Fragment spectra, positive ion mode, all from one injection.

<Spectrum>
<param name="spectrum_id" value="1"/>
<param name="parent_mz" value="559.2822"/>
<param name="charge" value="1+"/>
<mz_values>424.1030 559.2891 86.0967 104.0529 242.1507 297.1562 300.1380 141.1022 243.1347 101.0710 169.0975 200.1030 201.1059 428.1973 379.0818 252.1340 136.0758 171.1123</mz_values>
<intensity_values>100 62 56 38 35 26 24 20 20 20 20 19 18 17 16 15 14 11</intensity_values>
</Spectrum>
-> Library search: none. Formula: undetermined. Fragments with one fitting formula: 169.0975 C8H13N2O2+, 101.0710 C4H9N2O+, 86.0967 C5H12N+. Commonly read as 86.0967 (leucine or isoleucine immonium), though other structures fit. Elutes at 4.2 min.

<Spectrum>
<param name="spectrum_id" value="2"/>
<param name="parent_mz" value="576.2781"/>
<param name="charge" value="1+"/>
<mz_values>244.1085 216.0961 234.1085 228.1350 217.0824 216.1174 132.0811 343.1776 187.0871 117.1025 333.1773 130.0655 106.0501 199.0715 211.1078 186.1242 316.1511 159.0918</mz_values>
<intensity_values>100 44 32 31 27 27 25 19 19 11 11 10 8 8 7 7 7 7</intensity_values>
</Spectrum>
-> Best ion formula, uncertain: C26H38N7O8+. Class: Polypeptides. Elutes at 3.9 min.
Peak formulas, by exact mass: 343.1776 C18H23N4O3+; 333.1773 C13H25N4O6+; 244.1085 C13H14N3O2+; 234.1085 C8H16N3O5+; 228.1350 C10H18N3O3+; 216.0961 C6H12N6O3+•; 211.1078 C10H15N2O3+; 199.0715 C8H11N2O4+; 187.0871 C11H11N2O+; 186.1242 C8H16N3O2+; 159.0918 C10H11N2+; 132.0811 C9H10N+; 130.0655 C9H8N+; 117.1025 C5H13N2O+; 106.0501 C3H8NO3+

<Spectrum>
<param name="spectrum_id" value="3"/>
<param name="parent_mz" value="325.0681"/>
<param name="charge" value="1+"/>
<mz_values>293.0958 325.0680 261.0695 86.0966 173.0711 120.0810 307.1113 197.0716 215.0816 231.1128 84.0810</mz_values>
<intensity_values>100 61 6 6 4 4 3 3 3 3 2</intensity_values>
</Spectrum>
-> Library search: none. Candidate ion formulas, none certain: C14H17N2O3S2+ (93% of fragment height). Top candidate: [M+H]+ of C14H16N2O3S2. If C14H17N2O3S2+: assigned ions: 293.0958 C14H17N2O3S+, 261.0695 C13H13N2O2S+, 173.0711 C10H9N2O+, 86.0966 C5H12N+. Elutes at 4.1 min.

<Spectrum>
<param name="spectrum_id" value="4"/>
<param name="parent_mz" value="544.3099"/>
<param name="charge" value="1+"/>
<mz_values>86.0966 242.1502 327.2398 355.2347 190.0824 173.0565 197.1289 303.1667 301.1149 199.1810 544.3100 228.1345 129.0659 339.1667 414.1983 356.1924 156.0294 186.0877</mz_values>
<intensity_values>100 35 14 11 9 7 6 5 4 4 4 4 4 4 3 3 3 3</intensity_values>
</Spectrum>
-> C23H42N7O8+; most likely C23H41N7O8 as [M+H]+. No structure assigned. A better scan would help confirm this. Elutes at 3.9 min.
Peak formulas, by exact mass: 544.3100 precursor; 327.2398 C16H31N4O3+; 303.1667 C12H23N4O5+; 301.1149 C11H17N4O6+; 242.1502 C11H20N3O3+; 199.1810 C11H23N2O+; 197.1289 C10H17N2O2+; 190.0824 C6H12N3O4+; 86.0966 C5H12N+

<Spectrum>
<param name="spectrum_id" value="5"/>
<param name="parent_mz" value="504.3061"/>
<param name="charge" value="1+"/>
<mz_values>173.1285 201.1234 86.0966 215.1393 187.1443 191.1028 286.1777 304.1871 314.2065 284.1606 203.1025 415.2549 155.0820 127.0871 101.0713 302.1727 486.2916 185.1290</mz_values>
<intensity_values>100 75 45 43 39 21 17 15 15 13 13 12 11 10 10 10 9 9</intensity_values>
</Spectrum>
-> Best ion formula, uncertain: C22H42N5O8+. This ion alone may not settle the call. Elutes at 3.7 min.
Peak formulas, by exact mass: 486.2916 C22H40N5O7+ (H2O lost); 415.2549 C19H35N4O6+ (C3H7NO2 lost); 314.2065 C15H28N3O4+; 304.1871 C13H26N3O5+; 284.1606 C13H22N3O4+; 215.1393 C10H19N2O3+; 203.1025 C8H15N2O4+; 201.1234 C9H17N2O3+; 191.1028 C7H15N2O4+; 187.1443 C9H19N2O2+; 185.1290 C9H17N2O2+; 173.1285 C8H17N2O2+; 155.0820 C7H11N2O2+; 127.0871 C6H11N2O+; 101.0713 C4H9N2O+; 86.0966 C5H12N+

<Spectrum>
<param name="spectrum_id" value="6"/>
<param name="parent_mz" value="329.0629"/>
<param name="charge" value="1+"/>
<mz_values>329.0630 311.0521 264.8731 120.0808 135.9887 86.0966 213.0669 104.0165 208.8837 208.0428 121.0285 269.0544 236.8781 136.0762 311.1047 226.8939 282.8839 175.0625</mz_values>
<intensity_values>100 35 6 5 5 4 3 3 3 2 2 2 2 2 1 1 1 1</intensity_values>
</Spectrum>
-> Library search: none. Candidate ion formulas, none certain: C13H17N2O4S2+ (71% of fragment height). Precursor loses H2O to 311.0521. Fragments with one fitting formula: 120.0808 C8H10N+, 86.0966 C5H12N+. Elutes at 3.7 min.

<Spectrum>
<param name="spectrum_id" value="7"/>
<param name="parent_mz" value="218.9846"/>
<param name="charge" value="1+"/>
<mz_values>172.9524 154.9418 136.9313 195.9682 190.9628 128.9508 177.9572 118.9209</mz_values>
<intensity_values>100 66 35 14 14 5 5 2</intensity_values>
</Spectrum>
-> Likely inorganic or metal-containing ion. Elutes at 1.1 min.

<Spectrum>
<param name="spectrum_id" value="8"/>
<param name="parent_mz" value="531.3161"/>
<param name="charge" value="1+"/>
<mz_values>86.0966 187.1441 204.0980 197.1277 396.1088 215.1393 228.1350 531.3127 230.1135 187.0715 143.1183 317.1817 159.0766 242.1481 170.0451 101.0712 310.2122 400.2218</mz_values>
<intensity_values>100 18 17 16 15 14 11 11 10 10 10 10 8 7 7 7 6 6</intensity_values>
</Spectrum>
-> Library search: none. Formula: undetermined. Fragments with one fitting formula: 159.0766 C6H11N2O3+, 143.1183 C7H15N2O+, 101.0712 C4H9N2O+, 86.0966 C5H12N+. Commonly read as 86.0966 (leucine or isoleucine immonium), though other structures fit. Elutes at 4.0 min.

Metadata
Organism or sample type: Escherichia coli
Acquired on: Q Exactive
Material: culture extract
Method: chelomics with zinc
Strain: Nissle
Treatment: domoic acid
Study: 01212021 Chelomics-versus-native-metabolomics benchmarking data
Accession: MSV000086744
